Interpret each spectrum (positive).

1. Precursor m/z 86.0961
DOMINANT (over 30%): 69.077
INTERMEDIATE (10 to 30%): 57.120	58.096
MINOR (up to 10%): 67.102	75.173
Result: Ion formula probably C5H12N+. A better scan would help confirm this. Some main peaks are unassigned, so the spectrum may be mixed. RT 4.9 min.

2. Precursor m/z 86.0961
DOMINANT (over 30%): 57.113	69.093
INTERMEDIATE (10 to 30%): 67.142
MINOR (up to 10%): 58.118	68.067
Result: Ion formula probably C5H12N+. A better scan would help confirm this. Some main peaks are unassigned, so the spectrum may be mixed. RT 4.9 min.

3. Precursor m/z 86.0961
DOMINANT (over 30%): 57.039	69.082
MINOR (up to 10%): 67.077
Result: The ion is C5H12N+. A better scan would help confirm this. Some main peaks are unassigned, so the spectrum may be mixed. RT 4.9 min.

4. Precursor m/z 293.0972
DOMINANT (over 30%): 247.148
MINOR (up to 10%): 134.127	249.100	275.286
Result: Ion formula probably C10H17N2O8+. Another ion of the same compound would help confirm this. Some main peaks are unassigned, so the spectrum may be mixed. RT 5.2 min.

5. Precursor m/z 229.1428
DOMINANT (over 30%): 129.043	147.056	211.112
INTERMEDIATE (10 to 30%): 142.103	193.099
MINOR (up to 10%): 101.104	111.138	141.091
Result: The ion is C12H21O4+. A better scan would help confirm this. Some main peaks are unassigned, so the spectrum may be mixed. RT 5.3 min.

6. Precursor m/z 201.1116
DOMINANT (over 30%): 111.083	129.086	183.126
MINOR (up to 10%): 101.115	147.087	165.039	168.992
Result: Ion formula probably C10H17O4+. A better scan would help confirm this. Some main peaks are unassigned, so the spectrum may be mixed. RT 5.3 min.

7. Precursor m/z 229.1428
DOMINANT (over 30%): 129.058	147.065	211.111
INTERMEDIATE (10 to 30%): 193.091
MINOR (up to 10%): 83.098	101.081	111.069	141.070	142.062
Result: Ion formula probably C12H21O4+. A better scan would help confirm this. Some main peaks are unassigned, so the spectrum may be mixed. RT 6.1 min.

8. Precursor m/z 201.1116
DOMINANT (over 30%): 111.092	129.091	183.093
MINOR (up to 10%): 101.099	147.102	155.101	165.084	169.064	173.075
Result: Ion formula probably C10H17O4+. A better scan would help confirm this. Some main peaks are unassigned, so the spectrum may be mixed. RT 6.1 min.

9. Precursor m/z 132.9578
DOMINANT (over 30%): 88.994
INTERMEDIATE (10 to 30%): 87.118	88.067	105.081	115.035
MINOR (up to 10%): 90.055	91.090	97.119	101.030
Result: Likely inorganic or metal-containing ion. A better scan would help confirm this. RT 6.2 min.

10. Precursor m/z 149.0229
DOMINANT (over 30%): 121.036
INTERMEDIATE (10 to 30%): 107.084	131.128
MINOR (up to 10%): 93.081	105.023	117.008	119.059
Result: Ion formula probably C8H5O3+. A better scan would help confirm this. Some main peaks are unassigned, so the spectrum may be mixed. RT 6.4 min.

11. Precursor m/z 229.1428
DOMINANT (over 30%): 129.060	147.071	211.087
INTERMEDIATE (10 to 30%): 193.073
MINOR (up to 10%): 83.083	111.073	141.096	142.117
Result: Ion formula probably C12H21O4+. A better scan would help confirm this. Some main peaks are unassigned, so the spectrum may be mixed. RT 6.6 min.

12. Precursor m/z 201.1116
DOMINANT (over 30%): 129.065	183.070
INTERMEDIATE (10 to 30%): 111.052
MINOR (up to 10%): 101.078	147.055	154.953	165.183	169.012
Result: Ion formula probably C10H17O4+. A better scan would help confirm this. Some main peaks are unassigned, so the spectrum may be mixed. RT 6.6 min.

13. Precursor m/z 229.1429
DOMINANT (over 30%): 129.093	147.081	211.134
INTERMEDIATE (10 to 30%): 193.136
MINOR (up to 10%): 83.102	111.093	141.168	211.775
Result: Ion formula probably C12H21O4+. RT 7.0 min.
Peak assignments: 147.081: C10H11O+ (loss of C2H10O3); 211.134: C12H19O3+ (loss of H2O)

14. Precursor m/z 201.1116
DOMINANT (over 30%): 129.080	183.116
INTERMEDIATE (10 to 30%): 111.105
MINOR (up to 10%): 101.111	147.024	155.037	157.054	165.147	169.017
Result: Ion formula probably C10H17O4+. A better scan would help confirm this. Some main peaks are unassigned, so the spectrum may be mixed. RT 7.0 min.

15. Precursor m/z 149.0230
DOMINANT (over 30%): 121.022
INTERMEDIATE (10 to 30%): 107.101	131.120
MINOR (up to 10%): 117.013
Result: Ion formula probably C8H5O3+. A better scan would help confirm this. Some main peaks are unassigned, so the spectrum may be mixed. RT 7.1 min.

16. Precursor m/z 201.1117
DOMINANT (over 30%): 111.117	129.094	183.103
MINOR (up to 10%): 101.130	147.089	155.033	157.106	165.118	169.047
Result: Ion formula probably C10H17O4+. A better scan would help confirm this. RT 7.4 min.
Peak assignments: 111.117: C8H15+ (loss of C2H2O4); 183.103: C10H15O3+ (loss of H2O)

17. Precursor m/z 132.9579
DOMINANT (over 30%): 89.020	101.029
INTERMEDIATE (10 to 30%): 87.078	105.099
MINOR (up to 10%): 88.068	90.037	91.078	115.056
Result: Likely inorganic or metal-containing ion. A better scan would help confirm this. RT 7.7 min.

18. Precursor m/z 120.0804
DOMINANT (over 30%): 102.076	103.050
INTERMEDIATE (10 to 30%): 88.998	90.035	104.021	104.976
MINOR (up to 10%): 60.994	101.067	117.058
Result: The ion is C8H10N+. A better scan would help confirm this. Some main peaks are unassigned, so the spectrum may be mixed. RT 7.8 min.

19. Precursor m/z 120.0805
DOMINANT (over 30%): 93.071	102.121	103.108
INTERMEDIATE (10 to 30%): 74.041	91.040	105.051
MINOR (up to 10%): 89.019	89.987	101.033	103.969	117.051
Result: Ion formula probably C8H10N+. A better scan would help confirm this. Some main peaks are unassigned, so the spectrum may be mixed. RT 8.2 min.

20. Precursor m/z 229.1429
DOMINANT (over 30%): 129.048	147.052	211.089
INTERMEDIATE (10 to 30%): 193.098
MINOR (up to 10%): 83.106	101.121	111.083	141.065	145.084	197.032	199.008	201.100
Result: Ion formula probably C12H21O4+. A better scan would help confirm this. Some main peaks are unassigned, so the spectrum may be mixed. RT 8.2 min.

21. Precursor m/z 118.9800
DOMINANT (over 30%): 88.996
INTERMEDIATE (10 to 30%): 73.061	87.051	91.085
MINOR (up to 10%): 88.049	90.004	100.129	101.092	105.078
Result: Likely inorganic or metal-containing ion. A better scan would help confirm this. RT 8.4 min.

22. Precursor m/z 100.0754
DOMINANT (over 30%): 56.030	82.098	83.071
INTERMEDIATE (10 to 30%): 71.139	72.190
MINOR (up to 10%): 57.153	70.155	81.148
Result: Ion formula probably C5H10NO+. Some main peaks are unassigned, so the spectrum may be mixed. RT 8.5 min.

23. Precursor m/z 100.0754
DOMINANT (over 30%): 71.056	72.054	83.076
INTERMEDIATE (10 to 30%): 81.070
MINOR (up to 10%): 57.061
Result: Ion formula probably C5H10NO+. A better scan would help confirm this. Some main peaks are unassigned, so the spectrum may be mixed. RT 8.6 min.

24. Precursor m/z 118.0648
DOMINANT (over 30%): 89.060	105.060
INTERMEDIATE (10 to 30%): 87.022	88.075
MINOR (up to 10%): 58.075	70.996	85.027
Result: Ion formula probably C8H8N+. A better scan would help confirm this. Some main peaks are unassigned, so the spectrum may be mixed. RT 8.9 min.

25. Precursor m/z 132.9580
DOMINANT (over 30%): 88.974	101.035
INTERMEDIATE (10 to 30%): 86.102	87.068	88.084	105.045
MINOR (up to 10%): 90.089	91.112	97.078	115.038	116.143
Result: Likely inorganic or metal-containing ion. A better scan would help confirm this. RT 8.9 min.

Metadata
Organism or sample type: Homo sapiens
Mass spectrometer: LTQ Orbitrap Velos (Thermo Scientific)
Sample metadata: material: maternal plasma
Title: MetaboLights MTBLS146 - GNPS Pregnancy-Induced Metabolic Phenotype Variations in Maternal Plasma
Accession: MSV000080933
